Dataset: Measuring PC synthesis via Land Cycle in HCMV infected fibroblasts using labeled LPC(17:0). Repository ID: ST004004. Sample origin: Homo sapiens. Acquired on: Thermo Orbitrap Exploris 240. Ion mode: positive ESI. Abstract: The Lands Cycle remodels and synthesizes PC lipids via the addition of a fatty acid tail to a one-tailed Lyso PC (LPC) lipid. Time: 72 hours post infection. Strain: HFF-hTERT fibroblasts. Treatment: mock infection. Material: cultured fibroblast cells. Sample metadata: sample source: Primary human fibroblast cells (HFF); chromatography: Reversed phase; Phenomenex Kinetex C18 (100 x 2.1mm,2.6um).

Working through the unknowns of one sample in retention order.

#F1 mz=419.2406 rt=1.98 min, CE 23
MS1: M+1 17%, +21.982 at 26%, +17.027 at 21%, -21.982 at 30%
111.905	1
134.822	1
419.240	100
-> Ion formula probably C22H36NaO6+. Another ion of the same compound would help confirm this.

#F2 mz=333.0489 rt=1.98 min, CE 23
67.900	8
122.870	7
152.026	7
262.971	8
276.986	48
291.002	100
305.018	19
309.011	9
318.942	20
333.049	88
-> Mass differences fit C2H4 to 305.018, C3H6 to 291.002, C4H8 to 276.986.

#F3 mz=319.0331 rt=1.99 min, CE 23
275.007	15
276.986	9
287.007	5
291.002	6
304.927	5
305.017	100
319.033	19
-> Tentative formulas, best first: C8H15O11S+ (70% of fragment height); C16H16BrO2+ (65% of fragment height). If C8H15O11S+: main product ions: 305.017 C7H13O11S+, 291.002 C6H11O11S+, 287.007 C7H11O10S+, 276.986 C5H9O11S+, 275.007 C6H11O10S+.

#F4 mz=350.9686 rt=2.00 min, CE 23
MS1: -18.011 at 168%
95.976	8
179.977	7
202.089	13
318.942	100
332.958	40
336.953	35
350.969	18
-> Reads as inorganic or metal-containing ion.

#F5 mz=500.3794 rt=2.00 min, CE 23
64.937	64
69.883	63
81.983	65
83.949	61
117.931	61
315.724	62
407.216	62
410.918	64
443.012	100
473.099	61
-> Ion formula probably C24H54NO9+. This scan alone may not settle the call. Some main peaks are unassigned, so the spectrum may be mixed.

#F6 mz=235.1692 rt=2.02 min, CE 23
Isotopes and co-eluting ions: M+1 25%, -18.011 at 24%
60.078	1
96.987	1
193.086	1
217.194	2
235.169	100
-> Composition C15H23O2+; not identified further. This scan alone may not settle the call.

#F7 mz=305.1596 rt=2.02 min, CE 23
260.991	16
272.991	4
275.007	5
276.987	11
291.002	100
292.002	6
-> Composition C14H25O7+; not identified further. Another ion of the same compound would help confirm this. Some main peaks are unassigned, so the spectrum may be mixed. The spectrum may be mixed.

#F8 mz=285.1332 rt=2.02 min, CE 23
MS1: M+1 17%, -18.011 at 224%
107.049	17	C7H7O+ (C7H14O5 lost)
228.103	7
228.760	8
267.123	100	C14H19O5+ (H2O lost)
285.130	38	precursor
-> Ion formula probably C14H21O6+.

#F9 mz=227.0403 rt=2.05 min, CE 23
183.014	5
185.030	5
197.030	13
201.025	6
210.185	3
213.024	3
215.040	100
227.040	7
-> Tentative formulas, best first: C10H12ClN2S+ (50% of fragment height); C7H15O4S2+ (71% of fragment height). Top candidate: [M+H]+ of C10H11ClN2S.

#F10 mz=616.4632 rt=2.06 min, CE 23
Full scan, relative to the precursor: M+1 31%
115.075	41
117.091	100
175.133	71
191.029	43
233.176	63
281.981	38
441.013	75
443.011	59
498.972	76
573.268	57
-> Composition C30H66NO11+; not identified further. This scan alone may not settle the call. Some main peaks are unassigned, so the spectrum may be mixed.

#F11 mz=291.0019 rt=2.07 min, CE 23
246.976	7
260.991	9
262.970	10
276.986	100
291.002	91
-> Reads as inorganic or metal-containing ion.

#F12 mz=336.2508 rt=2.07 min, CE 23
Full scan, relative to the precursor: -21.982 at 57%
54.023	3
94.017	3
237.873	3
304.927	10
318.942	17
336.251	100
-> Composition C18H35NNaO3+; not identified further. Another ion of the same compound would help confirm this.

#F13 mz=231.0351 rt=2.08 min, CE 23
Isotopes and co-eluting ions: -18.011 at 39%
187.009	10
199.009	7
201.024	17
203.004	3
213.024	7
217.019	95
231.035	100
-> Reads as metal adduct ion.

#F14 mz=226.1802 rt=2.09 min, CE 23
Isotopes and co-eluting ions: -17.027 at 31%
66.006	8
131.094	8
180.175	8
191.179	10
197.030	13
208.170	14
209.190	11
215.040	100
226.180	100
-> Ion formula probably C13H24NO2+. This scan alone may not settle the call.

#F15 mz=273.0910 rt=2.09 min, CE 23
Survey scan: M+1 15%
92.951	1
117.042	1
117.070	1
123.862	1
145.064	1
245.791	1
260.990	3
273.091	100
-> Ion formula probably C19H13O2+. This scan alone may not settle the call.
